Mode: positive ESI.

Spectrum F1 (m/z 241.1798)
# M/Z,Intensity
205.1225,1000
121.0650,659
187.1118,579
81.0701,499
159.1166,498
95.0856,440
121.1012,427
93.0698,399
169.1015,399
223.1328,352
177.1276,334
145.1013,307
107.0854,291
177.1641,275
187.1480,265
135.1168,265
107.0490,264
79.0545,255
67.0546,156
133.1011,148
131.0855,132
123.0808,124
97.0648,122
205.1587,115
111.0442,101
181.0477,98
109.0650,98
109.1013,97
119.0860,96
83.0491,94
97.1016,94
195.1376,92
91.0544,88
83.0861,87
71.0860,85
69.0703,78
Best ion formula, uncertain: C14H25O3+. Retention time: 3.5 min.
Peak formulas, by exact mass: 205.1587 C14H21O+ loss of 2 H2O; 195.1376 C12H19O2+ loss of C2H6O; 187.1480 C14H19+ loss of 3 H2O; 177.1641 C13H21+ loss of CH2O2 + H2O; 177.1276 C12H17O+ loss of C2H8O2; 159.1166 C12H15+ loss of C2H10O3; 145.1013 C11H13+ loss of C3H12O3; 135.1168 C10H15+ loss of C4H10O3; 131.0855 C10H11+ loss of C4H14O3; 123.0808 C8H11O+ loss of C6H14O2; 121.1012 C9H13+ loss of C5H12O3; 121.0650 C8H9O+ loss of C6H16O2; 119.0860 C9H11+ loss of C5H14O3; 111.0442 C6H7O2+ loss of C8H18O; 109.1013 C8H13+ loss of C6H12O3; 109.0650 C7H9O+ loss of C7H16O2; 107.0854 C8H11+ loss of C6H14O3; 107.0490 C7H7O+ loss of C7H18O2; 97.1016 C7H13+ loss of C7H12O3; 97.0648 C6H9O+ loss of C8H16O2; 95.0856 C7H11+ loss of C7H14O3; 93.0698 C7H9+ loss of C7H16O3; 91.0544 C7H7+ loss of C7H18O3; 83.0861 C6H11+ loss of C8H14O3; 83.0491 C5H7O+ loss of C9H18O2; 81.0701 C6H9+ loss of C8H16O3; 79.0545 C6H7+ loss of C8H18O3; 71.0860 C5H11+ loss of C9H14O3; 69.0703 C5H9+ loss of C9H16O3; 67.0546 C5H7+ loss of C9H18O3
Chance of each structure for C14H24O3 [M+H]+: oxacyclopentadecane-2,5-dione, O=C1CCCCCCCCCCOC(=O)CC1: 6%; oxacyclopentadecane-2,11-dione, O=C1CCCCCCCCC(=O)OCCCC1: 5%; not listed: 89%

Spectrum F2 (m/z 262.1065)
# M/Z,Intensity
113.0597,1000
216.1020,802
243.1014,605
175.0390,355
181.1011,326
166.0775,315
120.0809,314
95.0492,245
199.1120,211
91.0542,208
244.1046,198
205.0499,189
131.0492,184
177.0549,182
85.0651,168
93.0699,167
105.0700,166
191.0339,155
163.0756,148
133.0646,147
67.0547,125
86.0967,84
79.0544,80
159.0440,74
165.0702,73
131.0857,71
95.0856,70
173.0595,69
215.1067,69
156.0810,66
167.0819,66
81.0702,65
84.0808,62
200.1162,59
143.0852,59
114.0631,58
Likely formula C14H15NO4 ([M+H]+, ion C14H16NO4+). A better scan would help confirm this. Retention time: 3.5 min.
Peak formulas, by exact mass: 216.1020 C13H14NO2+ loss of CH2O2; 205.0499 C11H9O4+ loss of C3H7N; 191.0339 C10H7O4+ loss of C4H9N; 177.0549 C10H9O3+ loss of C4H7NO; 175.0390 C10H7O3+ loss of C4H9NO; 173.0595 C11H9O2+ loss of C3H7NO2; 166.0775 C13H10+•; 165.0702 C13H9+ loss of CH7NO4; 163.0756 C10H11O2+ loss of C4H5NO2; 159.0440 C10H7O2+ loss of C4H9NO2; 156.0810 C11H10N+ loss of C3H6O4; 143.0852 C11H11+ loss of C3H5NO4; 133.0646 C9H9O+ loss of C5H7NO3; 131.0857 C10H11+ loss of C4H5NO4; 131.0492 C9H7O+ loss of C5H9NO3; 120.0809 C8H10N+ loss of C6H6O4; 113.0597 C6H9O2+ loss of C8H7NO2; 105.0700 C8H9+ loss of C6H7NO4; 95.0856 C7H11+ loss of C7H5NO4; 95.0492 C6H7O+ loss of C8H9NO3; 93.0699 C7H9+ loss of C7H7NO4; 91.0542 C7H7+ loss of C7H9NO4; 85.0651 C5H9O+ loss of C9H7NO3; 84.0808 C5H10N+ loss of C9H6O4; 81.0702 C6H9+ loss of C8H7NO4; 79.0544 C6H7+ loss of C8H9NO4; 67.0547 C5H7+ loss of C9H9NO4

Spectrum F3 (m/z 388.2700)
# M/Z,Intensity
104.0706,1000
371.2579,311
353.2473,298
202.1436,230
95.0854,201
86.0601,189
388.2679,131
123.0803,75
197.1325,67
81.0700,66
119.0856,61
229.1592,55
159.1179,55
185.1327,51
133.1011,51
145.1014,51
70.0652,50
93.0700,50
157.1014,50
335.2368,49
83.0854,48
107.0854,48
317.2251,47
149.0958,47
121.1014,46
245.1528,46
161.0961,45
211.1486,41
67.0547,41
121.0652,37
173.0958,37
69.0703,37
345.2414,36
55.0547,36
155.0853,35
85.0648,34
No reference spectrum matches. No formula scored well. By mass alone: 145.1014 C11H13+, 133.1011 C10H13+, 123.0803 C8H11O+, 119.0856 C9H11+, 104.0706 C4H10NO2+, 95.0854 C7H11+, 86.0601 C4H8NO+, 81.0700 C6H9+, 70.0652 C4H8N+. Retention time: 3.6 min.

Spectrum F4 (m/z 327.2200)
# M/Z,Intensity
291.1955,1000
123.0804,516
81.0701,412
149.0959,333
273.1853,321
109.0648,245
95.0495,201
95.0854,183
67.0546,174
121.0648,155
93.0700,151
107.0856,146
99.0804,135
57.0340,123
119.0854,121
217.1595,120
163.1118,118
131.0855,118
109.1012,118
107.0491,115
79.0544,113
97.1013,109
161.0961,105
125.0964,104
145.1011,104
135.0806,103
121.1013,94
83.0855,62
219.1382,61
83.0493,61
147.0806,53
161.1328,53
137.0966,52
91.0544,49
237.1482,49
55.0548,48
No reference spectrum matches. No formula scored well. By mass alone: 163.1118 C11H15O+, 161.1328 C12H17+, 137.0966 C9H13O+, 135.0806 C9H11O+, 125.0964 C8H13O+, 123.0804 C8H11O+, 121.1013 C9H13+, 121.0648 C8H9O+, 119.0854 C9H11+, 109.1012 C8H13+, 109.0648 C7H9O+, 107.0856 C8H11+, 107.0491 C7H7O+, 99.0804 C6H11O+, 97.1013 C7H13+, 95.0854 C7H11+, 95.0495 C6H7O+, 93.0700 C7H9+, 83.0855 C6H11+, 83.0493 C5H7O+, 81.0701 C6H9+, 79.0544 C6H7+, 67.0546 C5H7+, 57.0340 C3H5O+. Retention time: 3.7 min.

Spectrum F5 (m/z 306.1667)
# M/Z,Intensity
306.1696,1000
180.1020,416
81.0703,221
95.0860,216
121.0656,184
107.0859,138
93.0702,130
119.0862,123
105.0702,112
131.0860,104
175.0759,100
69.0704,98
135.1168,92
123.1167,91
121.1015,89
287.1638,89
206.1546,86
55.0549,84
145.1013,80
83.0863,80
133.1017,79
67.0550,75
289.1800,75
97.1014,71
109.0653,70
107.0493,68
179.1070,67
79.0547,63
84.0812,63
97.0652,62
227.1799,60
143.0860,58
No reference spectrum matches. No formula scored well. By mass alone: 135.1168 C10H15+, 133.1017 C10H13+, 123.1167 C9H15+, 121.1015 C9H13+, 119.0862 C9H11+, 109.0653 C7H9O+, 107.0859 C8H11+, 107.0493 C7H7O+, 105.0702 C8H9+, 97.1014 C7H13+, 97.0652 C6H9O+, 95.0860 C7H11+, 93.0702 C7H9+, 84.0812 C5H10N+, 83.0863 C6H11+, 81.0703 C6H9+, 79.0547 C6H7+, 69.0704 C5H9+, 67.0550 C5H7+, 55.0549 C4H7+. Possible markers: 84.0812 (lysine or pipecolate immonium). Retention time: 3.7 min.

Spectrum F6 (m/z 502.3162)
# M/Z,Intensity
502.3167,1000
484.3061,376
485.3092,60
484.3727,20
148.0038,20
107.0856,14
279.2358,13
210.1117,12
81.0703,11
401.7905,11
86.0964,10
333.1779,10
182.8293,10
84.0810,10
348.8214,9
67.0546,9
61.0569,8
Best ion formula, uncertain: C29H44NO6+. Retention time: 3.7 min.
Peak formulas, by exact mass: 502.3167 C29H44NO6+ precursor; 484.3061 C29H42NO5+ loss of H2O

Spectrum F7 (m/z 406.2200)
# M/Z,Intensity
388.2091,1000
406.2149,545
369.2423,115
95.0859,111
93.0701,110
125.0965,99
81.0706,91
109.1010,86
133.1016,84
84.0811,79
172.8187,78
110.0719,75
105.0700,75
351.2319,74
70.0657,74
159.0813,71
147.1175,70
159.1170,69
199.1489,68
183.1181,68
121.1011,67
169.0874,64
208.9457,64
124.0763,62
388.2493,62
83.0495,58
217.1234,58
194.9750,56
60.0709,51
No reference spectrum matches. No formula scored well. Mass differences fit H2O to 388.2091. By mass alone: 159.1170 C12H15+, 147.1175 C11H15+, 133.1016 C10H13+, 125.0965 C8H13O+, 124.0763 C7H10NO+, 121.1011 C9H13+, 109.1010 C8H13+, 105.0700 C8H9+, 95.0859 C7H11+, 93.0701 C7H9+, 84.0811 C5H10N+, 83.0495 C5H7O+, 81.0706 C6H9+, 70.0657 C4H8N+. Retention time: 3.8 min.

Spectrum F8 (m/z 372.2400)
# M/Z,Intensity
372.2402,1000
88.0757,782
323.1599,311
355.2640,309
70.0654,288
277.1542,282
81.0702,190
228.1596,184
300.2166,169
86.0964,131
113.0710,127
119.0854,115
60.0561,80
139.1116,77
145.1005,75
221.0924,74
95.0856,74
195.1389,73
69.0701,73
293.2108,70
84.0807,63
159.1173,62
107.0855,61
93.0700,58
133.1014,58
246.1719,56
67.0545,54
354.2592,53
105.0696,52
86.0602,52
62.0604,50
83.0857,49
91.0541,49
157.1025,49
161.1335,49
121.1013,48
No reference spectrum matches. No formula scored well. By mass alone: 159.1173 C12H15+, 145.1005 C11H13+, 139.1116 C9H15O+, 133.1014 C10H13+, 121.1013 C9H13+, 119.0854 C9H11+, 113.0710 C5H9N2O+, 107.0855 C8H11+, 105.0696 C8H9+, 95.0856 C7H11+, 93.0700 C7H9+, 91.0541 C7H7+, 88.0757 C4H10NO+, 86.0964 C5H12N+, 86.0602 C4H8NO+, 84.0807 C5H10N+, 83.0857 C6H11+, 81.0702 C6H9+, 70.0654 C4H8N+, 69.0701 C5H9+, 67.0545 C5H7+, 62.0604 C2H8NO+. Possible markers: 86.0964 (leucine or isoleucine immonium), 70.0654 (proline immonium). Retention time: 3.8 min.

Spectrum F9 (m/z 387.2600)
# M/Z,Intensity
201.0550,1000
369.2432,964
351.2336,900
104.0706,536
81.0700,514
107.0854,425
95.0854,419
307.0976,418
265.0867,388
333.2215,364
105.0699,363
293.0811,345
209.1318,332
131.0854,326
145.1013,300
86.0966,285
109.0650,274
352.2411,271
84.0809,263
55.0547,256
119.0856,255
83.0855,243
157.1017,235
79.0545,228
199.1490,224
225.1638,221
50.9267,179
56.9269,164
Best ion formula, uncertain: C18H35N4O5+. This spectrum alone may not be enough to confirm it. Retention time: 3.8 min.
Peak formulas, by exact mass: 209.1318 C16H17+ loss of C2H18N4O5; 201.0550 C12H9O3+ loss of C6H26N4O2; 199.1490 C15H19+ loss of C3H16N4O5; 157.1017 C12H13+; 145.1013 C11H13+; 131.0854 C10H11+; 119.0856 C9H11+; 109.0650 C7H9O+; 107.0854 C8H11+; 105.0699 C8H9+; 104.0706 C4H10NO2+; 95.0854 C7H11+; 86.0966 C5H12N+; 84.0809 C5H10N+; 83.0855 C6H11+; 81.0700 C6H9+; 79.0545 C6H7+; 55.0547 C4H7+

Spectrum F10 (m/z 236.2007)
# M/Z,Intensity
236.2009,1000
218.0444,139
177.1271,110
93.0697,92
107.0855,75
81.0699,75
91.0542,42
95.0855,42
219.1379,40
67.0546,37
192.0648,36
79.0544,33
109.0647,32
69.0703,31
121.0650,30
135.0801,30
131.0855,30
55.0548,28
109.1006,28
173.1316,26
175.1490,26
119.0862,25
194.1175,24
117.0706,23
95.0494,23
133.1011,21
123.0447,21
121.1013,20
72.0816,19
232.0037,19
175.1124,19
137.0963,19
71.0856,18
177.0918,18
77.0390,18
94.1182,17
Best ion formula, uncertain: C15H26NO+. Retention time: 3.8 min.
Peak formulas, by exact mass: 236.2009 C15H26NO+ precursor; 177.1271 C12H17O+ loss of C3H9N; 175.1490 C13H19+ loss of C2H7NO; 173.1316 C13H17+ loss of C2H9NO; 137.0963 C9H13O+ loss of C6H13N; 135.0801 C9H11O+ loss of C6H15N; 133.1011 C10H13+ loss of C5H13NO; 121.1013 C9H13+ loss of C6H13NO; 121.0650 C8H9O+ loss of C7H17N; 119.0862 C9H11+ loss of C6H15NO; 117.0706 C9H9+ loss of C6H17NO; 109.1006 C8H13+ loss of C7H13NO; 109.0647 C7H9O+ loss of C8H17N; 107.0855 C8H11+ loss of C7H15NO; 95.0855 C7H11+ loss of C8H15NO; 95.0494 C6H7O+ loss of C9H19N; 93.0697 C7H9+ loss of C8H17NO; 91.0542 C7H7+ loss of C8H19NO; 81.0699 C6H9+ loss of C9H17NO; 79.0544 C6H7+ loss of C9H19NO; 77.0390 C6H5+ loss of C9H21NO; 72.0816 C4H10N+ loss of C11H16O; 71.0856 C5H11+ loss of C10H15NO; 69.0703 C5H9+ loss of C10H17NO; 67.0546 C5H7+ loss of C10H19NO; 55.0548 C4H7+ loss of C11H19NO

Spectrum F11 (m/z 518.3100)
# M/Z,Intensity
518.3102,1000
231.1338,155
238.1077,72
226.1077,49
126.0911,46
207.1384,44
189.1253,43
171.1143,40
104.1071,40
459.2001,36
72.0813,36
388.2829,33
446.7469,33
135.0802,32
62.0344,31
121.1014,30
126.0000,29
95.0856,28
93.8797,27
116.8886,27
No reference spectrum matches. No formula scored well. By mass alone: 121.1014 C9H13+, 104.1071 C5H14NO+, 95.0856 C7H11+, 72.0813 C4H10N+. Possible markers: 104.1071 (choline). Retention time: 3.9 min.

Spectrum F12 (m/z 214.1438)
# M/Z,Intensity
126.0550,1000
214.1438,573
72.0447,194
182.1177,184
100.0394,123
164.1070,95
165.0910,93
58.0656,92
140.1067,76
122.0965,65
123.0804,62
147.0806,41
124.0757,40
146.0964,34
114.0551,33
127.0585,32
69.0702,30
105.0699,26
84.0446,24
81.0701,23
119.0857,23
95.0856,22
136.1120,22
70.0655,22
Likely formula C11H19NO3 ([M+H]+, ion C11H20NO3+). Retention time: 3.9 min.
Peak formulas, by exact mass: 214.1438 C11H20NO3+ precursor; 182.1177 C10H16NO2+ loss of CH4O; 165.0910 C10H13O2+ loss of CH7NO; 164.1070 C10H14NO+ loss of CH6O2; 147.0806 C10H11O+ loss of CH9NO2; 140.1067 C8H14NO+ loss of C3H6O2; 126.0550 C6H8NO2+ loss of C5H12O; 123.0804 C8H11O+ loss of C3H9NO2; 122.0965 C8H12N+ loss of C3H8O3; 100.0394 C4H6NO2+ loss of C7H14O; 72.0447 C3H6NO+ loss of C8H14O2; 58.0656 C3H8N+ loss of C8H12O3

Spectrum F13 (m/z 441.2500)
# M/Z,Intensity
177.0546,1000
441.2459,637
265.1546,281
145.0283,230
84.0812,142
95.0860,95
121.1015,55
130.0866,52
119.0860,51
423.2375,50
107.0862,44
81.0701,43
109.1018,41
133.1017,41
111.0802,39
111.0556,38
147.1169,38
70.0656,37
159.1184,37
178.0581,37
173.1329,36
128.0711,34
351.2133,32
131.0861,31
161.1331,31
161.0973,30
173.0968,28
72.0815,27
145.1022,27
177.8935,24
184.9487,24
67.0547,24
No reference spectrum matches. Formula candidates: C24H33N4O4+ 0.55. The first would be C24H32N4O4 as [M+H]+. If C24H33N4O4+: assigned ions: 423.2375 C24H31N4O3+, 265.1546 C14H21N2O3+, 177.0546 C10H9O3+, 145.0283 C9H5O2+, 133.1017 C10H13+, 130.0866 C6H12NO2+, 121.1015 C9H13+, 119.0860 C9H11+, 109.1018 C8H13+, 107.0862 C8H11+, 95.0860 C7H11+, 84.0812 C5H10N+, 81.0701 C6H9+. Retention time: 4.0 min.

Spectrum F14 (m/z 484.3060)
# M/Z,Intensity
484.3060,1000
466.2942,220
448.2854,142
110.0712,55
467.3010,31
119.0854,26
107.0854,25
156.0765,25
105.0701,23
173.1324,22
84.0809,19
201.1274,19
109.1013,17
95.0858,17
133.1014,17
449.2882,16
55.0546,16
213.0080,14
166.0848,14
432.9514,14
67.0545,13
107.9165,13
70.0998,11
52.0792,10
Best ion formula, uncertain: C29H42NO5+. Retention time: 4.1 min.
Peak formulas, by exact mass: 484.3060 C29H42NO5+ precursor; 467.3010 C29H41NO4+•; 466.2942 C29H40NO4+ loss of H2O; 448.2854 C29H38NO3+ loss of 2 H2O; 201.1274 C14H17O+; 173.1324 C13H17+; 133.1014 C10H13+; 119.0854 C9H11+; 109.1013 C8H13+; 107.0854 C8H11+; 105.0701 C8H9+; 95.0858 C7H11+; 84.0809 C5H10N+; 67.0545 C5H7+; 55.0546 C4H7+

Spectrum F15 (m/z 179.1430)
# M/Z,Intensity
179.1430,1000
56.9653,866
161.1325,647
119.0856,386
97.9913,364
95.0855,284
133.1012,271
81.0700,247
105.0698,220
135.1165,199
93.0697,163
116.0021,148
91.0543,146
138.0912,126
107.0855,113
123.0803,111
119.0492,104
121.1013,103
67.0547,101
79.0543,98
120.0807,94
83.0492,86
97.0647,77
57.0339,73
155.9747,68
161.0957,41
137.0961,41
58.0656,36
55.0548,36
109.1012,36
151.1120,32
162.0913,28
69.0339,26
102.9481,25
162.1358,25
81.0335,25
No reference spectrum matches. No formula scored well. Mass differences fit H2O to 161.1325, C2H6O to 133.1012, C4H8 to 123.0803. By mass alone: 161.1325 C12H17+, 135.1165 C10H15+, 133.1012 C10H13+, 121.1013 C9H13+, 120.0807 C8H10N+, 119.0856 C9H11+, 107.0855 C8H11+, 105.0698 C8H9+, 97.0647 C6H9O+, 95.0855 C7H11+, 93.0697 C7H9+, 91.0543 C7H7+, 83.0492 C5H7O+, 81.0700 C6H9+, 79.0543 C6H7+, 67.0547 C5H7+, 57.0339 C3H5O+. Possible markers: 91.0543 (benzyl or tropylium). Retention time: 4.1 min.

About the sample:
Source: Mus musculus
Instrument: Q Exactive
Method: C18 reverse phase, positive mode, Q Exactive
Treatment: MV
Time: necropsy
Latitude and longitude as deposited: 42.06 N, 87.67 W
Sleep: sleep deprivation
Strain: C57BL/6N
Material: stool
Extract: methanol-water (1:1)
Dataset: ONR Primary - Stool
Keywords: sleep, GNPS, ONR, Stool, Metabolomics
MassIVE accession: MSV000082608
